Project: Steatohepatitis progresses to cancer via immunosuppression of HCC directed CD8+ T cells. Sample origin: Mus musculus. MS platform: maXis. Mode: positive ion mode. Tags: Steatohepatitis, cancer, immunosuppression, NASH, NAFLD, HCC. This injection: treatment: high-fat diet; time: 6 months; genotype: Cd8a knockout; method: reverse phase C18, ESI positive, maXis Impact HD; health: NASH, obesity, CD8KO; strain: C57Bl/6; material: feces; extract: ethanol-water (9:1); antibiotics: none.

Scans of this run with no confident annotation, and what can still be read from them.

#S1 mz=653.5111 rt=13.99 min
136.0863 <2.7%> | 179.1043 <2.3%> C9H16NaO2+ | 234.1349 <3.0%> | 236.1352 <5.7%> | 259.2045 <5.0%> | 275.1678 <2.7%> | 300.2909 <3.0%> | 346.2479 <8.6%> | 347.2548 <3.9%> C20H36NaO3+ | 368.7513 <2.4%> | 429.3019 <2.7%> C27H41O4+ | 546.6714 <2.7%> | 650.5753 <2.5%> | 653.5113 <100.0%> C40H70NaO5+ (precursor)
Tentative composition C40H70NaO5+. Another ion of the same compound would help confirm this. (p = 0.58)

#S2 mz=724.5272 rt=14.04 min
131.0842 <6.3%> | 184.0740 <19.0%> C5H15NO4P+ | 203.1811 <8.8%> C15H23+ | 361.2730 <92.8%> C23H37O3+ | 364.2604 <26.2%> C18H39NO4P+ | 365.2633 <9.8%> | 390.3023 <6.5%> C24H40NO3+ | 438.2633 <6.1%> C20H41NO7P+ | 484.3018 <6.3%> | 583.4886 <11.0%> C35H68O4P+ | 583.6648 <8.6%> | 584.5085 <17.2%> | 585.5133 <7.4%> | 724.5270 <100.0%> C41H75NO7P+ (precursor)
Tentative composition C41H75NO7P+. (p = 0.82)

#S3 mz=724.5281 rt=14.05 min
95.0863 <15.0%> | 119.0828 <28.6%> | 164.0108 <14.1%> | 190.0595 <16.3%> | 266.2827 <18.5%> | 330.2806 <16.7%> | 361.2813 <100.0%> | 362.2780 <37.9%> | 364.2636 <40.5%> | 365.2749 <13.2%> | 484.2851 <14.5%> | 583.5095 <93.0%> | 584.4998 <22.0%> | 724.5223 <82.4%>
Precursor loses C2H8NO4P to 583.5095. Small ions: 95.0863 C7H11+. No formula scored well. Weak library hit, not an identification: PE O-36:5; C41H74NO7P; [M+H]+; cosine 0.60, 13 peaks.

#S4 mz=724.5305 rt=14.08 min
129.0693 <7.0%> C10H9+ | 175.1444 <6.0%> | 207.1363 <6.8%> | 266.2933 <9.2%> | 271.2495 <5.8%> | 279.2672 <7.5%> C19H35O+ | 361.2729 <84.4%> C23H37O3+ | 362.2797 <10.3%> C23H38O3+• | 364.2636 <56.2%> | 484.2781 <23.1%> | 583.4748 <13.9%> | 583.5134 <24.1%> C39H67O3+ | 722.5278 <8.1%> | 724.5297 <100.0%> C41H75NO7P+ (precursor)
Ion C41H75NO7P+, likely [M+H]+ of C41H74NO7P; structure open. Likely class: Glycerophospholipids. (p = 0.99)

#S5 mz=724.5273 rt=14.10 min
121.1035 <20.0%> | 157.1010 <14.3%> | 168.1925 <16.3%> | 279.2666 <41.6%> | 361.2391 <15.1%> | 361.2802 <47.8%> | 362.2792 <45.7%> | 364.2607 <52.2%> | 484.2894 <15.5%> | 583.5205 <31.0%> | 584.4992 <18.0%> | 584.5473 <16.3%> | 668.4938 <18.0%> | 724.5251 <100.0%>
The ion is C41H75NO7P+. A better scan would help confirm this.

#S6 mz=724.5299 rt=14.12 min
95.0663 <16.1%> | 119.0804 <17.4%> | 129.0562 <19.1%> | 199.1448 <17.4%> | 203.1809 <23.5%> C15H23+ | 266.2912 <17.4%> | 267.2861 <18.7%> | 279.2709 <22.6%> C19H35O+ | 361.2368 <17.4%> C22H33O4+ | 361.2764 <100.0%> C23H37O3+ | 362.2850 <34.8%> | 364.2655 <37.0%> C25H34NO+ | 666.4771 <21.7%> | 724.5287 <98.7%> C41H75NO7P+ (precursor)
Ion C41H75NO7P+, likely [M+H]+ of C41H74NO7P; structure open. (p = 0.83)

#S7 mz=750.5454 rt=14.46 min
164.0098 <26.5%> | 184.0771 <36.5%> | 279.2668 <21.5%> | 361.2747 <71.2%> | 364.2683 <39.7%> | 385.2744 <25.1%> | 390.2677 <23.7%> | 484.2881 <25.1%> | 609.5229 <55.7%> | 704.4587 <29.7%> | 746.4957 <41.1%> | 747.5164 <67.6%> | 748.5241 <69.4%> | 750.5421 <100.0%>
Tentative composition C43H77NO7P+.

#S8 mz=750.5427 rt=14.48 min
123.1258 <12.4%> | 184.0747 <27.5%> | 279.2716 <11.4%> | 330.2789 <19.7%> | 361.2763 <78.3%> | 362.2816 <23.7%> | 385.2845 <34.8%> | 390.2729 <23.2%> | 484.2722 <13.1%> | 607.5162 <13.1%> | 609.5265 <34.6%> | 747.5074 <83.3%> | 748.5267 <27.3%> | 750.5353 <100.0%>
Precursor loses C2H8NO4P to 609.5265. No formula scored well. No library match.

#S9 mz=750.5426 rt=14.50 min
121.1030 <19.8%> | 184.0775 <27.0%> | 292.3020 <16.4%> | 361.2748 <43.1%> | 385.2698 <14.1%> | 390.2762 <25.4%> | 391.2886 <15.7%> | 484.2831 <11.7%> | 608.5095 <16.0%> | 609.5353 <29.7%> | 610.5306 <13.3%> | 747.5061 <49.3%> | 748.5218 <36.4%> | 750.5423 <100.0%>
Tentative composition C43H77NO7P+.

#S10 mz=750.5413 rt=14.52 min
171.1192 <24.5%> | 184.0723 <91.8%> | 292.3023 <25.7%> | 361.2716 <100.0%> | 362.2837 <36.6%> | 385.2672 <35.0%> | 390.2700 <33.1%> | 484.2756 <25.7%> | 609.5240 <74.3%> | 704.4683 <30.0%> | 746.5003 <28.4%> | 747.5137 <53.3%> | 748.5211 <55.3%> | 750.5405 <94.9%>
The ion is C43H77NO7P+. A better scan would help confirm this.

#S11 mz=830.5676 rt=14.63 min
86.0952 <3.2%> | 146.9827 <15.4%> C2H5NaO4P+ | 184.0751 <28.4%> | 625.5215 <5.1%> | 626.5164 <2.0%> | 645.4832 <2.5%> | 647.5020 <30.5%> | 648.5049 <11.3%> | 649.5139 <2.0%> | 771.4902 <20.8%> C43H73NaO8P+ (loss of C3H9N) | 772.4954 <10.7%> C42H72NNaO8P+ (loss of C4H10) | 773.4999 <4.5%> | 828.5522 <5.4%> | 830.5661 <100.0%> C46H82NNaO8P+ (precursor)
Tentative composition C46H82NNaO8P+. Likely class: Glycerophospholipids. (p = 0.78)

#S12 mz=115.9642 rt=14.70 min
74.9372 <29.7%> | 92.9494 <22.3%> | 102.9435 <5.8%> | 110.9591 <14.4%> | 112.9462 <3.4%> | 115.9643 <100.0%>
Reads as inorganic or metal-containing ion. (p = 0.80)

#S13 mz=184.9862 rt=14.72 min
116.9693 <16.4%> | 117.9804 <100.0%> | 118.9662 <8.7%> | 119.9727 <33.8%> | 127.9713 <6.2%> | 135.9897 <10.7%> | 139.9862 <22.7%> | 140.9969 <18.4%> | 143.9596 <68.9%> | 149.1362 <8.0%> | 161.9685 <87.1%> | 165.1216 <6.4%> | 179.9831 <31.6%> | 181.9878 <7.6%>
Reads as inorganic or metal-containing ion. (p = 0.80)

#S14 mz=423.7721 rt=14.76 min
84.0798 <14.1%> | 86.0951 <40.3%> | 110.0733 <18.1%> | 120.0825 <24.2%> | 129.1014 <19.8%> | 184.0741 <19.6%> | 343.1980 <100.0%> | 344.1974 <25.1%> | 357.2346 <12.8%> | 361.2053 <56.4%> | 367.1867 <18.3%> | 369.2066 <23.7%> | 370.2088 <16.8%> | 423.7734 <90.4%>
Small ions: 84.0798 C5H10N+. No formula scored well. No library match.

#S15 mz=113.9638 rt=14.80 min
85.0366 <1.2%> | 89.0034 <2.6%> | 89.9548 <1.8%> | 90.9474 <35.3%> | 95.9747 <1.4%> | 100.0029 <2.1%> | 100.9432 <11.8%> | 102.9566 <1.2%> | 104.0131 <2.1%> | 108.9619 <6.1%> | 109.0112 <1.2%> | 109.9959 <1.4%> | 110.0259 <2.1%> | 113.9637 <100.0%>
Reads as inorganic or metal-containing ion. (p = 0.80)
